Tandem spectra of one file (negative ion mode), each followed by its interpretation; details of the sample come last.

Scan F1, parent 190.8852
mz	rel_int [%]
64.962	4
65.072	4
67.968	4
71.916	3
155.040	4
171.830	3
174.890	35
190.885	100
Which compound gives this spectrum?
Reads as inorganic or metal-containing ion. tR 3181 s. Energy setting: 37.

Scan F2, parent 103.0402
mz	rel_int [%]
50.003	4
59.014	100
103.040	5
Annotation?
Composition C4H7O3-; not identified further. This scan alone may not settle the call. tR 3179 s. Energy setting: 37.
Peaks:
m/z 59.014 C2H3O2- (C2H4O lost)
m/z 103.040 C4H7O3- precursor

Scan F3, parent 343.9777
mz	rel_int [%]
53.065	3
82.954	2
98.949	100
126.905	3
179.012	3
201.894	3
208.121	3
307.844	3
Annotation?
Tentative formulas, best first: C13H5ClF2NO6-, score 0.18. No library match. tR 3185 s. Energy setting: 37.

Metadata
Organism or sample type: Mus musculus
Acquired on: Thermo Q Exactive Plus Orbitrap
Time: 60 min after glutamine
Genotype: GLS2 knockout
Treatment: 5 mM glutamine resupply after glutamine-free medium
Material: primary hepatocytes
This injection: chromatography: Other; HILICpak VT50 2D column (150 mm x 2.0 mm, 5 µm particle size, Shodex, Japan)
Dataset: GLS2KO vs WT mouse hepatocytes
